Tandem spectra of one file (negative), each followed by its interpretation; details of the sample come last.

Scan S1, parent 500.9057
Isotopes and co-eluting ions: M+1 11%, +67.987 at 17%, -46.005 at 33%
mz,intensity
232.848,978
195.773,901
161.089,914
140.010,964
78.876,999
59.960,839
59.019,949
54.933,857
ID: Likely inorganic or metal-containing ion. Elutes at 4.0 min. Energy setting: 30.

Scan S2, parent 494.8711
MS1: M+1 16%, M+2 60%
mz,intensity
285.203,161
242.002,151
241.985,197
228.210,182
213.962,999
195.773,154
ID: Likely inorganic or metal-containing ion. Elutes at 4.1 min. Energy setting: 30.

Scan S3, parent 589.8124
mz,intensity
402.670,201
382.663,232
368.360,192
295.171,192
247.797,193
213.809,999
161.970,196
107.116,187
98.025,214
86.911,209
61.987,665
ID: Likely inorganic or metal-containing ion. Elutes at 4.1 min. Energy setting: 30.

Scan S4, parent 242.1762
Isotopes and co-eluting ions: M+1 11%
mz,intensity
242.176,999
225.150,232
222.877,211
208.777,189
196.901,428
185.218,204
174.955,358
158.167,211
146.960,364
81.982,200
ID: Best ion formula, uncertain: C13H24NO3-. The call may need more than this one scan. Much of the strong signal is not assigned to this ion. Elutes at 4.1 min. Energy setting: 30.

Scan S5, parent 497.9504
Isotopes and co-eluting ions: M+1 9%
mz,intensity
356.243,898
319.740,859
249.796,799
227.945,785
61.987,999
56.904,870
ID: Likely inorganic or metal-containing ion. Elutes at 4.2 min. Energy setting: 30.

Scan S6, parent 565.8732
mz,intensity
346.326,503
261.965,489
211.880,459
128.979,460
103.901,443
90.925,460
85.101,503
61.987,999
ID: Likely inorganic or metal-containing ion. Elutes at 4.2 min. Energy setting: 30.

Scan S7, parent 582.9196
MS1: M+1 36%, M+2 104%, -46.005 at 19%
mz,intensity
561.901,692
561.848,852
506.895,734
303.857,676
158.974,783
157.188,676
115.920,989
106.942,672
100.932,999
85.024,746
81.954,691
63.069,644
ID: Likely inorganic or metal-containing ion. Elutes at 4.2 min. Energy setting: 30.

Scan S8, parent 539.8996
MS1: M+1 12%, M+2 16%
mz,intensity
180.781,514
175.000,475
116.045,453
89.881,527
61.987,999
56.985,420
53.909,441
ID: Likely inorganic or metal-containing ion. Elutes at 4.2 min. Energy setting: 30.

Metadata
Mass spectrometer: Thermo Q Exactive HF-X Orbitrap
Method: reversed phase C30, polarity switching
Run type: pooled QC
Sample metadata: sec fraction: QC Pool; sample source: Plasma VLDL Fraction; material: Blood (plasma); chromatography: Reversed phase; Thermo Accucore C30 (150 x 2.1 mm, 2.6 µm)
Data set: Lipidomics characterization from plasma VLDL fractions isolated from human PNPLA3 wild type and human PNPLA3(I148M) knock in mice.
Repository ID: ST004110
